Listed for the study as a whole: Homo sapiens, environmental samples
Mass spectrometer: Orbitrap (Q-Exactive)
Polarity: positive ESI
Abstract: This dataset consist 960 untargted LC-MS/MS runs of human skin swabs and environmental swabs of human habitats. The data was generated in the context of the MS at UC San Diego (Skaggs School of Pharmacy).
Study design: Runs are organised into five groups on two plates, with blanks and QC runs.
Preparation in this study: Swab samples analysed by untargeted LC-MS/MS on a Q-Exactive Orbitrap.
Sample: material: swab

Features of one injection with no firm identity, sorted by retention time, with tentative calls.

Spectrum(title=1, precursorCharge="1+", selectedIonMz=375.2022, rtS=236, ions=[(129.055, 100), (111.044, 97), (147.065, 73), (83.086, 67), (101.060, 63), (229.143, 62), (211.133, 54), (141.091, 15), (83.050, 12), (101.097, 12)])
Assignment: Ion C18H31O8+, likely [M+H]+ of C18H30O8; structure open. Confidence 0.82.
Structure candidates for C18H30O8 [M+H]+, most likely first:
6-[6-(5-carboxypentanoyloxy)hexoxy]-6-oxohexanoic acid, O=C(O)CCCCC(=O)OCCCCCCOC(=O)CCCCC(=O)O 0.10
not listed 0.90
Annotated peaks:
m/z 83.050 C5H7O+
m/z 83.086 C6H11+
m/z 101.060 C5H9O2+
m/z 101.097 C6H13O+
m/z 111.044 C6H7O2+
m/z 129.055 C6H9O3+
m/z 141.091 C8H13O2+
m/z 147.065 C6H11O4+
m/z 211.133 C12H19O3+
m/z 229.143 C12H21O4+

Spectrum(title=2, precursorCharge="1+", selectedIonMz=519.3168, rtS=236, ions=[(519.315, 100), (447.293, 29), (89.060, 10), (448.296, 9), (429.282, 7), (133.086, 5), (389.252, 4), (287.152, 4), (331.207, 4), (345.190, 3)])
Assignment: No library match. No confident formula. Fragments with one fitting formula: 89.060 C4H9O2+. Possible markers: 89.060 (polyethylene glycol unit).

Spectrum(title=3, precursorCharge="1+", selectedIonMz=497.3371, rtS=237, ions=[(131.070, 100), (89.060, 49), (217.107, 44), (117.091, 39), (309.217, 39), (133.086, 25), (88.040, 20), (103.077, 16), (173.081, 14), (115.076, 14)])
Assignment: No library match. No confident formula. Fragments with one fitting formula: 131.070 C6H11O3+, 117.091 C6H13O2+, 115.076 C6H11O2+, 89.060 C4H9O2+, 88.040 C3H6NO2+. Possible markers: 89.060 (polyethylene glycol unit).

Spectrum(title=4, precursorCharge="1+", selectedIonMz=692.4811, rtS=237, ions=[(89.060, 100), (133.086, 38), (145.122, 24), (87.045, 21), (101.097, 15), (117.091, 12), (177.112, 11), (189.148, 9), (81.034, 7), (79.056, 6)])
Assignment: Ion C32H70NO14+, likely [M+NH4]+ of C32H66O14; structure open. Confidence 0.76.
Annotated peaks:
m/z 81.034 C5H5O+
m/z 87.045 C4H7O2+
m/z 89.060 C4H9O2+
m/z 101.097 C6H13O+
m/z 117.091 C6H13O2+
m/z 145.122 C8H17O2+
m/z 177.112 C8H17O4+
m/z 189.148 C10H21O3+

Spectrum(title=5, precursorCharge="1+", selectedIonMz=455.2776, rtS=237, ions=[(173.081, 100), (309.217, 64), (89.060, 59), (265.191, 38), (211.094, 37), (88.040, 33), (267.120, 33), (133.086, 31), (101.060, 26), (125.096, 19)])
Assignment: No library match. No confident formula. Fragments with one fitting formula: 125.096 C8H13O+, 101.060 C5H9O2+, 89.060 C4H9O2+, 88.040 C3H6NO2+. Possible markers: 89.060 (polyethylene glycol unit).

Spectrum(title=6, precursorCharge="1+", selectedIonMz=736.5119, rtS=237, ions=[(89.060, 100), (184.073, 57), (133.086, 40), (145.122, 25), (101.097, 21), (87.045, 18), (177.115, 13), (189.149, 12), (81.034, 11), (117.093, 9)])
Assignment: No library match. Formula candidates: C38H75NO10P+ 0.70. If right, neutral C38H74NO10P, [M+H]+. If C38H75NO10P+: assigned ions: 189.149 C10H21O3+, 184.073 C5H15NO4P+, 145.122 C8H17O2+, 101.097 C6H13O+, 87.045 C4H7O2+, 81.034 C5H5O+.

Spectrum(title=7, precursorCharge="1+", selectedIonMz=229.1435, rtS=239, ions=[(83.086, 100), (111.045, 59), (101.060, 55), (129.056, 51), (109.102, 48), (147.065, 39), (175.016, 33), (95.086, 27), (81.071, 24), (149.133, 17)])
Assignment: Ion C12H21O4+, likely [M+H]+ of C12H20O4; structure open. Confidence 0.84.
Structure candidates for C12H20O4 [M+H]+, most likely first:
1,8-dioxacyclotetradecane-2,7-dione, O=C1CCCCC(=O)OCCCCCCO1 0.10
2-pentyl-1,3-dioxonane-4,9-dione, CCCCCC1OC(=O)CCCCC(=O)O1 0.07
not listed 0.83
Annotated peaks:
m/z 81.071 C6H9+
m/z 83.086 C6H11+
m/z 95.086 C7H11+
m/z 101.060 C5H9O2+
m/z 109.102 C8H13+
m/z 111.045 C6H7O2+
m/z 147.065 C6H11O4+ (loss of C6H10)
m/z 149.133 C11H17+ (loss of CH4O4)

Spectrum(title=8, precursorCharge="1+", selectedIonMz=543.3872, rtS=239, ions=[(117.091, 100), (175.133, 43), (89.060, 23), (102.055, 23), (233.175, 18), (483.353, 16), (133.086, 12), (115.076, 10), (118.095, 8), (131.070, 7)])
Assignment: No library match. No confident formula. Fragments with one fitting formula: 131.070 C6H11O3+, 117.091 C6H13O2+, 115.076 C6H11O2+, 102.055 C4H8NO2+, 89.060 C4H9O2+. Possible markers: 89.060 (polyethylene glycol unit).

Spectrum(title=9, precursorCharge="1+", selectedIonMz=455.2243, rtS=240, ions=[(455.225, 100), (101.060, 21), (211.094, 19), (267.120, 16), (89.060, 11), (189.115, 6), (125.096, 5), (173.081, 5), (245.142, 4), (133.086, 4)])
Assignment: Ion formula probably C21H36NaO9+. This ion alone may not settle the call. Confidence 0.52.
Annotated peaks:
m/z 89.060 C4H9O2+
m/z 101.060 C5H9O2+
m/z 125.096 C8H13O+
m/z 173.081 C8H13O4+
m/z 211.094 C9H16NaO4+
m/z 267.120 C12H20NaO5+
m/z 455.225 C21H36NaO9+ precursor

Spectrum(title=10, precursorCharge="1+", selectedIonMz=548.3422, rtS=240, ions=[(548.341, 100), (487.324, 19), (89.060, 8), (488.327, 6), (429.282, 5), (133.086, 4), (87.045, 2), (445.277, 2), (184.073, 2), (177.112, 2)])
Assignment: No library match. No confident formula. Fragments with one fitting formula: 89.060 C4H9O2+, 87.045 C4H7O2+. Possible markers: 89.060 (polyethylene glycol unit).

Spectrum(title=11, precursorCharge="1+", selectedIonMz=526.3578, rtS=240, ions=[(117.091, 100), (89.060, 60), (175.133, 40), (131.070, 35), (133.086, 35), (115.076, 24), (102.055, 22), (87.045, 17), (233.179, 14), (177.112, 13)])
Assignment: Ion formula probably C25H52NO10+. This ion alone may not settle the call. Confidence 0.55.
Annotated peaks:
m/z 87.045 C4H7O2+
m/z 89.060 C4H9O2+
m/z 102.055 C4H8NO2+
m/z 115.076 C6H11O2+
m/z 117.091 C6H13O2+
m/z 131.070 C6H11O3+
m/z 175.133 C9H19O3+
m/z 177.112 C8H17O4+
m/z 233.179 C15H23NO+•

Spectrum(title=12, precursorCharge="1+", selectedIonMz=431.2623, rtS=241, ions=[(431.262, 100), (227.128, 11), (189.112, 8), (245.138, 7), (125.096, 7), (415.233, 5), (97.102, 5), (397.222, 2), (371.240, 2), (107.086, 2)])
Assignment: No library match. Formula candidates: C22H39O8+ 0.22. Fragments with one fitting formula: 125.096 C8H13O+, 107.086 C8H11+, 97.102 C7H13+.

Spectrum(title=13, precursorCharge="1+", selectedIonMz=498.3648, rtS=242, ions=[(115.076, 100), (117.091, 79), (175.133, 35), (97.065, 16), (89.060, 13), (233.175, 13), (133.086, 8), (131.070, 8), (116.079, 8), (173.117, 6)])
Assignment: Ion C24H52NO9+, likely [M+NH4]+ of C24H48O9; structure open. Confidence 0.76.
Annotated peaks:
m/z 89.060 C4H9O2+
m/z 97.065 C6H9O+
m/z 115.076 C6H11O2+
m/z 117.091 C6H13O2+
m/z 131.070 C6H11O3+
m/z 173.117 C9H17O3+
m/z 175.133 C9H19O3+
m/z 233.175 C12H25O4+

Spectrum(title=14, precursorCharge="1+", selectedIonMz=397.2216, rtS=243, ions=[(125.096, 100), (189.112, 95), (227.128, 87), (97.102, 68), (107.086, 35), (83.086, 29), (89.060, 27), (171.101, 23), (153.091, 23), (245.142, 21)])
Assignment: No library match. Formula candidates: C21H33O7+ 0.80. If right, neutral C21H32O7, [M+H]+. If C21H33O7+: fragments: 227.128 C12H19O4+, 189.112 C9H17O4+, 171.101 C9H15O3+, 153.091 C9H13O2+, 125.096 C8H13O+, 107.086 C8H11+, 97.102 C7H13+, 89.060 C4H9O2+, 83.086 C6H11+.

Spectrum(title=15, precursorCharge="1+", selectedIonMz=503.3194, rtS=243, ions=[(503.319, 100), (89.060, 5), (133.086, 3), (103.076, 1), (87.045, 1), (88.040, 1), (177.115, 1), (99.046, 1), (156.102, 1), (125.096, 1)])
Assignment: Ion C24H48NaO9+, likely [M+Na]+ of C24H48O9; structure open. This ion alone may not settle the call. Confidence 0.71.
Annotated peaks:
m/z 87.045 C4H7O2+
m/z 89.060 C4H9O2+
m/z 103.076 C5H11O2+
m/z 125.096 C8H13O+
m/z 503.319 C24H48NaO9+ precursor

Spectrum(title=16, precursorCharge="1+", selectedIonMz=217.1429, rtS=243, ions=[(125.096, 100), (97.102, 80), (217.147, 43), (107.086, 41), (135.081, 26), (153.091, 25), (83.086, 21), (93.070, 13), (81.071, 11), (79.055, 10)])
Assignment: A weak lead: MG 8:0;O, C11H22O5, [M+H-H2O]+. Confidence 0.67.
Annotated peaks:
m/z 79.055 C6H7+
m/z 81.071 C6H9+
m/z 83.086 C6H11+
m/z 93.070 C7H9+
m/z 97.102 C7H13+
m/z 107.086 C8H11+
m/z 125.096 C8H13O+ (loss of C3H8O3)
m/z 135.081 C9H11O+ (loss of C2H10O3)
m/z 153.091 C9H13O2+ (loss of C2H8O2)

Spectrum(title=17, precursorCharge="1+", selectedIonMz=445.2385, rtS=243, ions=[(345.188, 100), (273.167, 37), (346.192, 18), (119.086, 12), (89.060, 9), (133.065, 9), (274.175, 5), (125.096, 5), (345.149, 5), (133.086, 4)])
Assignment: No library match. No confident formula. Fragments with one fitting formula: 125.096 C8H13O+, 119.086 C9H11+, 89.060 C4H9O2+.

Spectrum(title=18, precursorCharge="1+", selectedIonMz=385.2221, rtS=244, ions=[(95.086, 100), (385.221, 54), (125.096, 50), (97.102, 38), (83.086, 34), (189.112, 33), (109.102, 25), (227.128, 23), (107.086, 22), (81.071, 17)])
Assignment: Ion formula probably C20H33O7+. This ion alone may not settle the call. Confidence 0.88.
Annotated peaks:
m/z 81.071 C6H9+
m/z 83.086 C6H11+
m/z 95.086 C7H11+
m/z 97.102 C7H13+
m/z 107.086 C8H11+
m/z 109.102 C8H13+
m/z 125.096 C8H13O+
m/z 189.112 C9H17O4+
m/z 227.128 C12H19O4+
m/z 385.221 C20H33O7+ precursor

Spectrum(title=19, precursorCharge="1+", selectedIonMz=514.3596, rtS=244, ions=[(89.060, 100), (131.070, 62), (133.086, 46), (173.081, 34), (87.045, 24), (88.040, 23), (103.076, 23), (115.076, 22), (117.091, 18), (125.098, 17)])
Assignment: Composition C24H52NO10+; not identified further. This scan alone may not settle the call. Confidence 0.93.
Annotated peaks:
m/z 87.045 C4H7O2+
m/z 89.060 C4H9O2+
m/z 103.076 C5H11O2+
m/z 115.076 C6H11O2+
m/z 117.091 C6H13O2+
m/z 131.070 C6H11O3+
m/z 173.081 C8H13O4+

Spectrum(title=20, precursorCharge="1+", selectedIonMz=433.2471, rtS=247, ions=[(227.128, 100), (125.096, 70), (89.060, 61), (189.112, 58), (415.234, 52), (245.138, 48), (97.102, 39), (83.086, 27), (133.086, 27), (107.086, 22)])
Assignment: Reads as magnesium adduct ion (MgC18H39N3O5S+). Confidence 0.54.

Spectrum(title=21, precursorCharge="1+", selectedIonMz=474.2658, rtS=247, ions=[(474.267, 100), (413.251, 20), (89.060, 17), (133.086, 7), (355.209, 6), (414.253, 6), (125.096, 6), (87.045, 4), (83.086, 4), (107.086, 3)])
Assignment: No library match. No confident formula. Fragments with one fitting formula: 125.096 C8H13O+, 107.086 C8H11+, 89.060 C4H9O2+, 87.045 C4H7O2+, 83.086 C6H11+. Possible markers: 89.060 (polyethylene glycol unit).

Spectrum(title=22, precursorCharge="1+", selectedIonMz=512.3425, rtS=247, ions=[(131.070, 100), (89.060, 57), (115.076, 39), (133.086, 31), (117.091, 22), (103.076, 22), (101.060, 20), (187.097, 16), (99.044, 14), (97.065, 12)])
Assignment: Ion C24H50NO10+, likely [M+NH4]+ of C24H46O10; structure open. This scan alone may not settle the call. Confidence 0.75.
Annotated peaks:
m/z 89.060 C4H9O2+
m/z 97.065 C6H9O+
m/z 99.044 C5H7O2+
m/z 101.060 C5H9O2+
m/z 103.076 C5H11O2+
m/z 115.076 C6H11O2+
m/z 117.091 C6H13O2+
m/z 131.070 C6H11O3+
m/z 187.097 C9H15O4+

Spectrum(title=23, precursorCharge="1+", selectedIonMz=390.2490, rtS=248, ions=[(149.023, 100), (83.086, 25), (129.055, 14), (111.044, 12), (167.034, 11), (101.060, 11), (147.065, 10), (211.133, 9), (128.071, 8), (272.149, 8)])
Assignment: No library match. No confident formula. Fragments with one fitting formula: 129.055 C6H9O3+, 128.071 C6H10NO2+, 111.044 C6H7O2+, 101.060 C5H9O2+, 83.086 C6H11+.

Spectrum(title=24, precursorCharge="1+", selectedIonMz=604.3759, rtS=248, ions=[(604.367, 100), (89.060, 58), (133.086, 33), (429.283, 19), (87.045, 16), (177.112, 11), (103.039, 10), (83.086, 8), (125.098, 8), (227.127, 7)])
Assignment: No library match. No confident formula. Fragments with one fitting formula: 103.039 C4H7O3+, 89.060 C4H9O2+, 87.045 C4H7O2+, 83.086 C6H11+. Possible markers: 89.060 (polyethylene glycol unit).

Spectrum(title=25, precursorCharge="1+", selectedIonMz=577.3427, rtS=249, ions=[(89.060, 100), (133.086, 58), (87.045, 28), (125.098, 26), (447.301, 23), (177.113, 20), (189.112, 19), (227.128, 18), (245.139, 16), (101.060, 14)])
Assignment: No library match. No confident formula. Fragments with one fitting formula: 101.060 C5H9O2+, 89.060 C4H9O2+, 87.045 C4H7O2+. Possible markers: 89.060 (polyethylene glycol unit).

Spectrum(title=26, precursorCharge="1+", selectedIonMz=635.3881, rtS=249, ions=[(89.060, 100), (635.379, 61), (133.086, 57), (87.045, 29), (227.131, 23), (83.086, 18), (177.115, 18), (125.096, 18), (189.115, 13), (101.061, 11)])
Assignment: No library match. No confident formula. Fragments with one fitting formula: 125.096 C8H13O+, 89.060 C4H9O2+, 87.045 C4H7O2+, 83.086 C6H11+. Possible markers: 89.060 (polyethylene glycol unit).

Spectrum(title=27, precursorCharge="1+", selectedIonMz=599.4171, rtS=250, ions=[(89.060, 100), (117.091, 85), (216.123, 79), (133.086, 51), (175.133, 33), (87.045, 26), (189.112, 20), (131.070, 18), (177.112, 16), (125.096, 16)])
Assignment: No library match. No confident formula. Fragments with one fitting formula: 131.070 C6H11O3+, 125.096 C8H13O+, 117.091 C6H13O2+, 89.060 C4H9O2+, 87.045 C4H7O2+. Possible markers: 89.060 (polyethylene glycol unit).

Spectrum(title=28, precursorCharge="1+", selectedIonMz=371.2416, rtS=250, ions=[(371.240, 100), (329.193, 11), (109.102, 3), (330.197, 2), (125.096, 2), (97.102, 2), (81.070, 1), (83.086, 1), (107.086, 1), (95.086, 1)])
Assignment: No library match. No confident formula. Fragments with one fitting formula: 125.096 C8H13O+, 109.102 C8H13+, 107.086 C8H11+, 97.102 C7H13+, 95.086 C7H11+, 83.086 C6H11+, 81.070 C6H9+.

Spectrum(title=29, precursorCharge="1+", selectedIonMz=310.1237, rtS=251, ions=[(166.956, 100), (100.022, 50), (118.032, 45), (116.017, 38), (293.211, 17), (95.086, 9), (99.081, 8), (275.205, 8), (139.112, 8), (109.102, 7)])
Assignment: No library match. No confident formula. Fragments with one fitting formula: 139.112 C9H15O+, 109.102 C8H13+, 99.081 C6H11O+, 95.086 C7H11+.

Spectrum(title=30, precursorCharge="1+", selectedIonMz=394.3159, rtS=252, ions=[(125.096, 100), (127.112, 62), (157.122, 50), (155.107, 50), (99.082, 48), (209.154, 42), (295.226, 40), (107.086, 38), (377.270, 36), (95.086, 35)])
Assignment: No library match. Formula candidates: C20H44NO6+ 0.64. If C20H44NO6+: main product ions: 295.226 C18H31O3+, 209.154 C13H21O2+, 157.122 C9H17O2+, 155.107 C9H15O2+, 127.112 C8H15O+, 125.096 C8H13O+, 107.086 C8H11+, 95.086 C7H11+.

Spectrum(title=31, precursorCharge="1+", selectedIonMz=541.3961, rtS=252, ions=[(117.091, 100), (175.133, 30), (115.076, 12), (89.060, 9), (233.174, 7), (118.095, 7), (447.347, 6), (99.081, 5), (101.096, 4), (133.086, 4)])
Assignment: Tentatively PPG (9), CC(O)COC(C)COC(C)COC(C)COC(C)COC(C)COC(C)COC(C)COC(C)CO or a related isomer (C27H56O10, [M+H]+). Confidence 0.66.
Structure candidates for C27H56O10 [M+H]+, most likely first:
PPG (9), CC(O)COC(C)COC(C)COC(C)COC(C)COC(C)COC(C)COC(C)COC(C)CO 0.33
not listed 0.67
Annotated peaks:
m/z 89.060 C4H9O2+
m/z 99.081 C6H11O+
m/z 101.096 C6H13O+
m/z 115.076 C6H11O2+
m/z 117.091 C6H13O2+
m/z 175.133 C9H19O3+
m/z 233.174 C12H25O4+

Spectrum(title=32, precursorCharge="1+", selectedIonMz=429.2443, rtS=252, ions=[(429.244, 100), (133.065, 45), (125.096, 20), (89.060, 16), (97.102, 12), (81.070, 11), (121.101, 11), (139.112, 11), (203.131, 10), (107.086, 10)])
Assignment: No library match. Formula candidates: C17H37N2O10+ 0.36. Fragments with one fitting formula: 139.112 C9H15O+, 125.096 C8H13O+, 121.101 C9H13+, 107.086 C8H11+, 97.102 C7H13+, 89.060 C4H9O2+, 81.070 C6H9+. Possible markers: 89.060 (polyethylene glycol unit).

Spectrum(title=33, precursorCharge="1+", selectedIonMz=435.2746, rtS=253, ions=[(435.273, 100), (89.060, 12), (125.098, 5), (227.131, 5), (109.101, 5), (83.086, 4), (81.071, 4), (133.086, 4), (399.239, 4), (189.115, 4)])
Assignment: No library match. No confident formula. Fragments with one fitting formula: 109.101 C8H13+, 89.060 C4H9O2+, 83.086 C6H11+, 81.071 C6H9+. Possible markers: 89.060 (polyethylene glycol unit).

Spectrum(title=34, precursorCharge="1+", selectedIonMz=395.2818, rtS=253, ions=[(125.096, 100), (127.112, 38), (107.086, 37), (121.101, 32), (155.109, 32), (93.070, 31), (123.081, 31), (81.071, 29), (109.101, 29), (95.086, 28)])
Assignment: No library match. Formula candidates: C20H43O5S+ 0.09; C22H40N2O2P+ 0.09. Fragments with one fitting formula: 127.112 C8H15O+, 125.096 C8H13O+, 123.081 C8H11O+, 121.101 C9H13+, 109.101 C8H13+, 107.086 C8H11+, 95.086 C7H11+, 93.070 C7H9+, 81.071 C6H9+.
